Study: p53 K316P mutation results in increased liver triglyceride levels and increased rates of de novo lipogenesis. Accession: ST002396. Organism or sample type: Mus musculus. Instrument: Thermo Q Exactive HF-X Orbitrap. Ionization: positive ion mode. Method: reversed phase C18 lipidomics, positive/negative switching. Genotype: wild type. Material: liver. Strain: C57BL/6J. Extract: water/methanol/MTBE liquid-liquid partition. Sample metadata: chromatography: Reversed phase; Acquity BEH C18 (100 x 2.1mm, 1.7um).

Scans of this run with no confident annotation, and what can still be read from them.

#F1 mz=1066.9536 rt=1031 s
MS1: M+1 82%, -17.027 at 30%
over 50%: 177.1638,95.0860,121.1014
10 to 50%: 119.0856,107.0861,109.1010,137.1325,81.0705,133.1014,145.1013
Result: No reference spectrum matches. No formula scored well. Fragments with one fitting formula: 145.1013 C11H13+, 137.1325 C10H17+, 133.1014 C10H13+, 121.1014 C9H13+, 119.0856 C9H11+, 109.1010 C8H13+, 107.0861 C8H11+, 95.0860 C7H11+, 81.0705 C6H9+.

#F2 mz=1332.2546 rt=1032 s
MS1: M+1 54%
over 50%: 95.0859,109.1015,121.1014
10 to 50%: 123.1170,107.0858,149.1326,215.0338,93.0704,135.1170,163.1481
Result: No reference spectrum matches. No formula scored well. Fragments with one fitting formula: 163.1481 C12H19+, 149.1326 C11H17+, 135.1170 C10H15+, 123.1170 C9H15+, 121.1014 C9H13+, 109.1015 C8H13+, 107.0858 C8H11+, 95.0859 C7H11+, 93.0704 C7H9+.

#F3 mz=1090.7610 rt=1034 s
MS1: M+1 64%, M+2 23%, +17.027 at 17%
over 50%: 224.1643 [C11H20N4O+•],142.0863 [C7H12NO2+],199.1442 [C10H19N2O2+],100.1124 [C6H14N+],425.3120,156.1019 [C8H14NO2+]
10 to 50%: 114.0916 [C6H12NO+],298.2125,694.4896,86.0969 [C5H12N+]
Result: Ion C55H100N11O11+, likely [M+H]+ of C55H99N11O11; structure open.
Possible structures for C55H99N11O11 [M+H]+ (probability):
CCC1NC(=O)CN(C)C(=O)C(C(C)C)N(C)C(=O)C(CC(C)C)N(C)C(=O)C(CC(C)C)N(C)C(=O)C(C)NC(=O)C(C)NC(=O)C(CC(C)C)N(C)C(=O)C(C(C)C)NC(=O)C(CC(C)C)N(C)C(=O)CN(C)C1=O, p=17%
something else, p=83%

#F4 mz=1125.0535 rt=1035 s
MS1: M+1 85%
over 50%: 827.7865 [C55H103O4+],601.5203,825.7728 [C55H101O4+],81.0705 [C6H9+],95.0862 [C7H11+]
10 to 50%: 109.1017 [C8H13+],97.1016 [C7H13+],89.0603,83.0862 [C6H11+],599.5001
Result: Ion C73H138NO6+, likely [M+NH4]+ of C73H134O6; structure open.

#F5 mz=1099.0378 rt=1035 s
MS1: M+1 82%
over 50%: 801.7705 [C53H101O4+],575.5043,95.0861 [C7H11+]
10 to 50%: 825.7735 [C55H101O4+],799.7545 [C53H99O4+],601.5201,81.0704 [C6H9+],83.0861 [C6H11+],109.1015 [C8H13+],97.1018 [C7H13+]
Result: Ion formula probably C71H136NO6+.

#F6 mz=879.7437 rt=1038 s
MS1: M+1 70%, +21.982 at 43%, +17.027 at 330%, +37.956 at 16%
over 50%: 879.7404 [C55H100NaO6+ precursor]
10 to 50%: 81.0704 [C6H9+],95.0861 [C7H11+],599.5013 [C37H68NaO4+],67.0549 [C5H7+],109.1015 [C8H13+],83.0861 [C6H11+],69.0706 [C5H9+],580.5370,577.5179 [C35H70NaO4+]
Result: Ion C55H100NaO6+, likely [M+Na]+ of C55H100O6; structure open. Class: Glycerolipids. A better scan would help confirm this.

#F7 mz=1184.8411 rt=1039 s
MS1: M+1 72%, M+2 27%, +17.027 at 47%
over 50%: 224.1644 [C13H22NO2+],425.3113,199.1444 [C10H19N2O2+],100.1125 [C6H14N+],298.2126,322.2133 [C17H28N3O3+],156.1021 [C8H14NO2+],251.1753
10 to 50%: 675.4822,128.1074 [C7H14NO+]
Result: [M+H]+ of C62H109N11O11; a weak lead is CC=CCC(C)C=C1C(=O)NC(CC)C(=O)N(C)CC(=O)N(C)C(CC(C)C)C(=O)NC(C(C)C)C(=O)N(C)C(CC(C)C)C(=O)NC(C)C(=O)NC(C)C(=O)N(C)C(CC(C)C)C(=O)N(C)C(CC(C)C)C(=O)N(C)C(C(C)C)C(=O)N1C or something close to it.
Possible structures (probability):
CC=CCC(C)C=C1C(=O)NC(CC)C(=O)N(C)CC(=O)N(C)C(CC(C)C)C(=O)NC(C(C)C)C(=O)N(C)C(CC(C)C)C(=O)NC(C)C(=O)NC(C)C(=O)N(C)C(CC(C)C)C(=O)N(C)C(CC(C)C)C(=O)N(C)C(C(C)C)C(=O)N1C as [M+H]+, p=21%
CC=CCC(C)C1CC(C)C2C(=O)N(C)C1C(=O)NC(CC)C(=O)N(C)CC(=O)N(C)C(CC(C)C)C(=O)NC(C(C)C)C(=O)N(C)C(CC(C)C)C(=O)NC(C)C(=O)NC(C)C(=O)N(C)C(CC(C)C)C(=O)N(C)C(CC(C)C)C(=O)N2C as [M+H]+, p=5%
Isocyclosporin A, CC=CCC(C)C1OC(=O)C(C(C)C)N(C)C(=O)C(CC(C)C)N(C)C(=O)C(CC(C)C)N(C)C(=O)C(C)NC(=O)C(C)NC(=O)C(CC(C)C)N(C)C(=O)C(C(C)C)NC(=O)C(CC(C)C)N(C)C(=O)CN(C)C(=O)C(CC)NC(=O)C1NC as [M+H-H2O]+, p=3%
something else, p=71%

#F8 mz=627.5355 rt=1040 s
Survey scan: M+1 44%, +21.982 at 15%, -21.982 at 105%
over 50%: 341.3050 [C21H41O3+],95.0860 [C7H11+],81.0705 [C6H9+],57.0706 [C4H9+],71.0862 [C5H11+],627.5342 [C41H71O4+ precursor],67.0549 [C5H7+]
10 to 50%: 109.1015 [C8H13+],93.0705 [C7H9+],91.0549 [C7H7+]
Result: Ion formula probably C41H71O4+.

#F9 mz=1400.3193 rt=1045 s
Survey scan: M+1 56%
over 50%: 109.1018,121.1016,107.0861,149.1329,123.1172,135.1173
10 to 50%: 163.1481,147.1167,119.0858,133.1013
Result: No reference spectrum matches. No formula scored well. Fragments with one fitting formula: 163.1481 C12H19+, 149.1329 C11H17+, 147.1167 C11H15+, 135.1173 C10H15+, 133.1013 C10H13+, 123.1172 C9H15+, 121.1016 C9H13+, 119.0858 C9H11+, 109.1018 C8H13+, 107.0861 C8H11+.

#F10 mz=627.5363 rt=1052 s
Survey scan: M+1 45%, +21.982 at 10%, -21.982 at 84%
over 50%: 341.3042,95.0860 [C7H11+],81.0704 [C6H9+],57.0706 [C4H9+],627.5341 [C41H71O4+ precursor],71.0862 [C5H11+],67.0549 [C5H7+]
10 to 50%: 109.1015 [C8H13+],91.0546 [C7H7+],85.1015 [C6H13+]
Result: Ion formula probably C41H71O4+.

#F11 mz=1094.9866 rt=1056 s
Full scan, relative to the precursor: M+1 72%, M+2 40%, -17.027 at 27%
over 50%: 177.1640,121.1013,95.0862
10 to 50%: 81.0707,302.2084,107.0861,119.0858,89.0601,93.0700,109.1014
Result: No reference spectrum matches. No formula scored well. Fragments with one fitting formula: 121.1013 C9H13+, 119.0858 C9H11+, 109.1014 C8H13+, 107.0861 C8H11+, 95.0862 C7H11+, 93.0700 C7H9+, 89.0601 C4H9O2+, 81.0707 C6H9+. Often a marker: 89.0601 (polyethylene glycol unit); isomers are possible.

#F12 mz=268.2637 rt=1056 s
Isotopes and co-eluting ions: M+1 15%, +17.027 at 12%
over 50%: 268.2635 [C17H34NO+ precursor]
up to 10%: 215.0347,212.1208,57.0704 [C4H9+],211.2057 [C14H27O+ loss of C3H7N],58.0656 [C3H8N+],95.0858 [C7H11+],71.0862 [C5H11+],85.1017 [C6H13+],90.9770
Result: Ion formula C17H34NO+; adduct and structure open.

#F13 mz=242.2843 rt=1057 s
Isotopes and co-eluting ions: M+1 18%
over 50%: 242.2842 [C16H36N+ precursor]
up to 10%: 142.1591 [C9H20N+],186.2214 [C12H28N+ loss of C4H8],184.2056
Result: Likely Tetrabutylammonium, CCCC[N+](CCCC)(CCCC)CCCC or a close isomer (C16H36N, [M]+). Class: Organonitrogen compounds.
Possible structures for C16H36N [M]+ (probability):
Tetrabutylammonium, CCCC[N+](CCCC)(CCCC)CCCC, p=48%
something else, p=52%

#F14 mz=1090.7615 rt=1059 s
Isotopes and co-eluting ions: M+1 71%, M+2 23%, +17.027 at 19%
over 50%: 224.1642 [C11H20N4O+•],142.0863 [C7H12NO2+],199.1439,156.1019 [C8H14NO2+],100.1124 [C6H14N+],425.3120
10 to 50%: 114.0917 [C6H12NO+],298.2128 [C15H28N3O3+],397.2811,128.1072 [C7H14NO+]
Result: Ion C55H100N11O11+, likely [M+H]+ of C55H99N11O11; structure open.
Possible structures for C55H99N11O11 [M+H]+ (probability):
CCC1NC(=O)CN(C)C(=O)C(C(C)C)N(C)C(=O)C(CC(C)C)N(C)C(=O)C(CC(C)C)N(C)C(=O)C(C)NC(=O)C(C)NC(=O)C(CC(C)C)N(C)C(=O)C(C(C)C)NC(=O)C(CC(C)C)N(C)C(=O)CN(C)C1=O, p=17%
something else, p=83%

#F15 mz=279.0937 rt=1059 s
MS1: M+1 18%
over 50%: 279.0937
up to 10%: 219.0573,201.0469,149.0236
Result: Ion formula probably C18H16OP+.

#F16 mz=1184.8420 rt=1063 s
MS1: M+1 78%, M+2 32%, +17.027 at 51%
over 50%: 224.1646 [C13H22NO2+],199.1447 [C10H19N2O2+],322.2133 [C17H28N3O3+],298.2131 [C15H28N3O3+],100.1126 [C6H14N+],425.3138,156.1021 [C8H14NO2+]
10 to 50%: 323.2322 [C14H27N8O+],171.1495 [C9H19N2O+],210.1497 [C12H20NO2+]
Result: [M+H]+ of C62H109N11O11; a weak lead is CC=CCC(C)C=C1C(=O)NC(CC)C(=O)N(C)CC(=O)N(C)C(CC(C)C)C(=O)NC(C(C)C)C(=O)N(C)C(CC(C)C)C(=O)NC(C)C(=O)NC(C)C(=O)N(C)C(CC(C)C)C(=O)N(C)C(CC(C)C)C(=O)N(C)C(C(C)C)C(=O)N1C or something close to it.
Possible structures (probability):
CC=CCC(C)C=C1C(=O)NC(CC)C(=O)N(C)CC(=O)N(C)C(CC(C)C)C(=O)NC(C(C)C)C(=O)N(C)C(CC(C)C)C(=O)NC(C)C(=O)NC(C)C(=O)N(C)C(CC(C)C)C(=O)N(C)C(CC(C)C)C(=O)N(C)C(C(C)C)C(=O)N1C as [M+H]+, p=21%
CC=CCC(C)C1CC(C)C2C(=O)N(C)C1C(=O)NC(CC)C(=O)N(C)CC(=O)N(C)C(CC(C)C)C(=O)NC(C(C)C)C(=O)N(C)C(CC(C)C)C(=O)NC(C)C(=O)NC(C)C(=O)N(C)C(CC(C)C)C(=O)N(C)C(CC(C)C)C(=O)N2C as [M+H]+, p=5%
Isocyclosporin A, CC=CCC(C)C1OC(=O)C(C(C)C)N(C)C(=O)C(CC(C)C)N(C)C(=O)C(CC(C)C)N(C)C(=O)C(C)NC(=O)C(C)NC(=O)C(CC(C)C)N(C)C(=O)C(C(C)C)NC(=O)C(CC(C)C)N(C)C(=O)CN(C)C(=O)C(CC)NC(=O)C1NC as [M+H-H2O]+, p=3%
something else, p=71%

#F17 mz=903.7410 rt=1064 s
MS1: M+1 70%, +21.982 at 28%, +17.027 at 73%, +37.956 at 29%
over 50%: 903.7401 [C57H100NaO6+ precursor]
10 to 50%: 604.5374,603.5321 [C37H72NaO4+],95.0860 [C7H11+],81.0704 [C6H9+],214.7807,623.5021 [C39H68NaO4+],83.0860 [C6H11+],67.0548 [C5H7+],601.5151
Result: Ion formula probably C57H100NaO6+.

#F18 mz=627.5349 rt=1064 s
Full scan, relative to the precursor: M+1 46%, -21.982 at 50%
over 50%: 341.3047,95.0860 [C7H11+],81.0704 [C6H9+],57.0705 [C4H9+],71.0861 [C5H11+],627.5364 [C41H71O4+ precursor],85.1016 [C6H13+],67.0548 [C5H7+]
10 to 50%: 91.0549 [C7H7+],119.0860 [C9H11+]
Result: Ion formula probably C41H71O4+.

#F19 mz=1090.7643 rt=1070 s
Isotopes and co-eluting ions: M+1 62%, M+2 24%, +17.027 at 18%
over 50%: 224.1646 [C13H22NO2+],142.0866 [C7H12NO2+],199.1444 [C10H19N2O2+],100.1126 [C6H14N+],156.1022 [C8H14NO2+]
10 to 50%: 425.3130,114.0918 [C6H12NO+],298.2130 [C15H28N3O3+],270.1815 [C13H24N3O3+],128.1073 [C7H14NO+]
Result: Ion C55H100N11O11+, likely [M+H]+ of C55H99N11O11; structure open.
Possible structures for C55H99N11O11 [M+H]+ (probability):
CCC1NC(=O)CN(C)C(=O)C(C(C)C)N(C)C(=O)C(CC(C)C)N(C)C(=O)C(CC(C)C)N(C)C(=O)C(C)NC(=O)C(C)NC(=O)C(CC(C)C)N(C)C(=O)C(C(C)C)NC(=O)C(CC(C)C)N(C)C(=O)CN(C)C1=O, p=17%
something else, p=83%

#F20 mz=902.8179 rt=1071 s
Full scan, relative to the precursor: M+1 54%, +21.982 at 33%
over 50%: 603.5293
10 to 50%: 95.0861 [C7H11+],81.0705 [C6H9+],67.0549 [C5H7+],69.0706 [C5H9+],605.5500,83.0860 [C6H11+],121.1015 [C9H13+],265.2529 [C18H33O+],71.0863 [C5H11+]
Result: Ion formula C57H108NO6+; adduct and structure open. Class: Glycerolipids.

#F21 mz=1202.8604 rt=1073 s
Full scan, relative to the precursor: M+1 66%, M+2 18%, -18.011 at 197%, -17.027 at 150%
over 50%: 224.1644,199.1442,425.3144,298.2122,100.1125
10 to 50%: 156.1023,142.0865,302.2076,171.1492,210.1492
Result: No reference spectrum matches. No formula scored well. Fragments with one fitting formula: 156.1023 C8H14NO2+, 142.0865 C7H12NO2+, 100.1125 C6H14N+.

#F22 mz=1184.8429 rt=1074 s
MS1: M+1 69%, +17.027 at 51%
over 50%: 224.1646 [C13H22NO2+],199.1444 [C10H19N2O2+],425.3131,100.1128 [C6H14N+],322.2131 [C17H28N3O3+],298.2136 [C15H28N3O3+],323.2339 [C18H31N2O3+],156.1024 [C8H14NO2+]
10 to 50%: 142.0867 [C7H12NO2+],251.1753 [C12H21N5O+•]
Result: [M+H]+ of C62H109N11O11; a weak lead is CC=CCC(C)C=C1C(=O)NC(CC)C(=O)N(C)CC(=O)N(C)C(CC(C)C)C(=O)NC(C(C)C)C(=O)N(C)C(CC(C)C)C(=O)NC(C)C(=O)NC(C)C(=O)N(C)C(CC(C)C)C(=O)N(C)C(CC(C)C)C(=O)N(C)C(C(C)C)C(=O)N1C or something close to it.
Possible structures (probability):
CC=CCC(C)C=C1C(=O)NC(CC)C(=O)N(C)CC(=O)N(C)C(CC(C)C)C(=O)NC(C(C)C)C(=O)N(C)C(CC(C)C)C(=O)NC(C)C(=O)NC(C)C(=O)N(C)C(CC(C)C)C(=O)N(C)C(CC(C)C)C(=O)N(C)C(C(C)C)C(=O)N1C as [M+H]+, p=21%
CC=CCC(C)C1CC(C)C2C(=O)N(C)C1C(=O)NC(CC)C(=O)N(C)CC(=O)N(C)C(CC(C)C)C(=O)NC(C(C)C)C(=O)N(C)C(CC(C)C)C(=O)NC(C)C(=O)NC(C)C(=O)N(C)C(CC(C)C)C(=O)N(C)C(CC(C)C)C(=O)N2C as [M+H]+, p=5%
Isocyclosporin A, CC=CCC(C)C1OC(=O)C(C(C)C)N(C)C(=O)C(CC(C)C)N(C)C(=O)C(CC(C)C)N(C)C(=O)C(C)NC(=O)C(C)NC(=O)C(CC(C)C)N(C)C(=O)C(C(C)C)NC(=O)C(CC(C)C)N(C)C(=O)CN(C)C(=O)C(CC)NC(=O)C1NC as [M+H-H2O]+, p=3%
something else, p=71%

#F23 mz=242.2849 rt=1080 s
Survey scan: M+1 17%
over 50%: 242.2845 [C16H36N+ precursor]
up to 10%: 142.1592 [C9H20N+],186.2218 [C12H28N+ loss of C4H8],214.7968,184.2061 [C12H26N+ loss of C4H10]
Result: [M]+ of C16H36N; a weak lead is Tetrabutylammonium, CCCC[N+](CCCC)(CCCC)CCCC or something close to it. Class: Organonitrogen compounds.
Possible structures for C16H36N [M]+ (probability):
Tetrabutylammonium, CCCC[N+](CCCC)(CCCC)CCCC, p=36%
something else, p=64%

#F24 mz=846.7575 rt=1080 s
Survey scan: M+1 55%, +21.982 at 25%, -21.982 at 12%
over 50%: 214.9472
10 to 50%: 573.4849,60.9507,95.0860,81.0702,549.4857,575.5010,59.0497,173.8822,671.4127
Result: Ion formula C53H100NO6+; adduct and structure open. A better scan would help confirm this. Some main peaks are unassigned, so the spectrum may be mixed.

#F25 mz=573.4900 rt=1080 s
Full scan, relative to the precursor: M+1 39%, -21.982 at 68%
over 50%: 573.4881 [C37H65O4+ precursor],214.9485,95.0860 [C7H11+],81.0704 [C6H9+],67.0549 [C5H7+],83.0862 [C6H11+]
10 to 50%: 214.9232,69.0705 [C5H9+],109.1017 [C8H13+],60.9482
Result: Ion formula probably C37H65O4+. This spectrum alone may not be enough to confirm it.

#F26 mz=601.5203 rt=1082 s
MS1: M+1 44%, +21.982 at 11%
over 50%: 81.0705 [C6H9+],601.5197 [C39H69O4+ precursor],95.0861 [C7H11+],67.0550 [C5H7+]
10 to 50%: 109.1015 [C8H13+],83.0861 [C6H11+],69.0707 [C5H9+],135.1168 [C10H15+],121.1016 [C9H13+],97.1016 [C7H13+]
Result: Ion C39H69O4+, likely [M+H-H2O]+ of C39H70O5; structure open. Class: Glycerolipids.

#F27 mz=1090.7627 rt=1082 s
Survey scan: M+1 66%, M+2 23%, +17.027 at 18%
over 50%: 142.0866 [C7H12NO2+],224.1646 [C13H22NO2+],199.1445 [C10H19N2O2+],425.3127,100.1126 [C6H14N+],156.1022 [C8H14NO2+]
10 to 50%: 114.0918 [C6H12NO+],298.2134 [C15H28N3O3+],694.4873,397.2814
Result: Ion C55H100N11O11+, likely [M+H]+ of C55H99N11O11; structure open.
Possible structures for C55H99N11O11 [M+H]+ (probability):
CCC1NC(=O)CN(C)C(=O)C(C(C)C)N(C)C(=O)C(CC(C)C)N(C)C(=O)C(CC(C)C)N(C)C(=O)C(C)NC(=O)C(C)NC(=O)C(CC(C)C)N(C)C(=O)C(C(C)C)NC(=O)C(CC(C)C)N(C)C(=O)CN(C)C1=O, p=17%
something else, p=83%

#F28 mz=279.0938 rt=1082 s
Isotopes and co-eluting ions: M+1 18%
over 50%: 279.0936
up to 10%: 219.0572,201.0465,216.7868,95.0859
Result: Ion formula probably C18H16OP+.

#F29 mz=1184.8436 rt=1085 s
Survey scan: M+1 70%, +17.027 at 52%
over 50%: 224.1647 [C13H22NO2+],199.1446 [C10H19N2O2+],298.2136 [C15H28N3O3+],425.3130,100.1125 [C6H14N+],156.1019 [C8H14NO2+],322.2122,675.4820,323.2320 [C14H27N8O+]
10 to 50%: 251.1757 [C14H23N2O2+]
Result: [M+H]+ of C62H109N11O11; a weak lead is CC=CCC(C)C=C1C(=O)NC(CC)C(=O)N(C)CC(=O)N(C)C(CC(C)C)C(=O)NC(C(C)C)C(=O)N(C)C(CC(C)C)C(=O)NC(C)C(=O)NC(C)C(=O)N(C)C(CC(C)C)C(=O)N(C)C(CC(C)C)C(=O)N(C)C(C(C)C)C(=O)N1C or something close to it.
Possible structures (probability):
CC=CCC(C)C=C1C(=O)NC(CC)C(=O)N(C)CC(=O)N(C)C(CC(C)C)C(=O)NC(C(C)C)C(=O)N(C)C(CC(C)C)C(=O)NC(C)C(=O)NC(C)C(=O)N(C)C(CC(C)C)C(=O)N(C)C(CC(C)C)C(=O)N(C)C(C(C)C)C(=O)N1C as [M+H]+, p=21%
CC=CCC(C)C1CC(C)C2C(=O)N(C)C1C(=O)NC(CC)C(=O)N(C)CC(=O)N(C)C(CC(C)C)C(=O)NC(C(C)C)C(=O)N(C)C(CC(C)C)C(=O)NC(C)C(=O)NC(C)C(=O)N(C)C(CC(C)C)C(=O)N(C)C(CC(C)C)C(=O)N2C as [M+H]+, p=5%
Isocyclosporin A, CC=CCC(C)C1OC(=O)C(C(C)C)N(C)C(=O)C(CC(C)C)N(C)C(=O)C(CC(C)C)N(C)C(=O)C(C)NC(=O)C(C)NC(=O)C(CC(C)C)N(C)C(=O)C(C(C)C)NC(=O)C(CC(C)C)N(C)C(=O)CN(C)C(=O)C(CC)NC(=O)C1NC as [M+H-H2O]+, p=3%
something else, p=71%

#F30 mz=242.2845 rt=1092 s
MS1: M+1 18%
over 50%: 242.2843 [C16H36N+ precursor]
up to 10%: 142.1591 [C9H20N+],186.2216 [C12H28N+ loss of C4H8],184.2060 [C12H26N+ loss of C4H10]
Result: Likely Tetrabutylammonium, CCCC[N+](CCCC)(CCCC)CCCC or a close isomer (C16H36N, [M]+). Class: Organonitrogen compounds.
Possible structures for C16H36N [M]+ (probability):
Tetrabutylammonium, CCCC[N+](CCCC)(CCCC)CCCC, p=48%
something else, p=52%

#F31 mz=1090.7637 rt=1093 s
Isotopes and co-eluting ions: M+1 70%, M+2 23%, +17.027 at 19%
over 50%: 224.1644 [C13H22NO2+],142.0863 [C7H12NO2+],199.1441 [C10H19N2O2+],100.1124 [C6H14N+],156.1020 [C8H14NO2+],114.0916 [C6H12NO+]
10 to 50%: 425.3119,298.2124,397.2809,128.1072 [C7H14NO+]
Result: Ion C55H100N11O11+, likely [M+H]+ of C55H99N11O11; structure open.
Possible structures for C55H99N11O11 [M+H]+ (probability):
CCC1NC(=O)CN(C)C(=O)C(C(C)C)N(C)C(=O)C(CC(C)C)N(C)C(=O)C(CC(C)C)N(C)C(=O)C(C)NC(=O)C(C)NC(=O)C(CC(C)C)N(C)C(=O)C(C(C)C)NC(=O)C(CC(C)C)N(C)C(=O)CN(C)C1=O, p=17%
something else, p=83%

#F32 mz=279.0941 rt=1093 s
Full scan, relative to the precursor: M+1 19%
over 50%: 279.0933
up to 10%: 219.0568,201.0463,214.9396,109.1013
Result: Ion formula probably C18H16OP+.

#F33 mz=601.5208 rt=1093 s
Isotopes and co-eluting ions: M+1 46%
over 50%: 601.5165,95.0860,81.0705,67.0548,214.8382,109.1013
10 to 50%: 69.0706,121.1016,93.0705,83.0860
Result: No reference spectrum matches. Ranked ion formulas (unconfirmed): C39H69O4+, score 0.64. The first would be C39H68O4 as [M+H]+. Assuming C39H69O4+: fragments: 121.1016 C9H13+, 109.1013 C8H13+, 95.0860 C7H11+, 93.0705 C7H9+, 83.0860 C6H11+, 81.0705 C6H9+, 69.0706 C5H9+, 67.0548 C5H7+.

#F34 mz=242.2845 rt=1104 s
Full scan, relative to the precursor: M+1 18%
over 50%: 242.2841 [C16H36N+ precursor]
up to 10%: 142.1590 [C9H20N+],186.2216 [C12H28N+ loss of C4H8],184.2057 [C12H26N+ loss of C4H10]
Result: Likely Tetrabutylammonium, CCCC[N+](CCCC)(CCCC)CCCC or a close isomer (C16H36N, [M]+). Class: Organonitrogen compounds.
Possible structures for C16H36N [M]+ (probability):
Tetrabutylammonium, CCCC[N+](CCCC)(CCCC)CCCC, p=48%
something else, p=52%
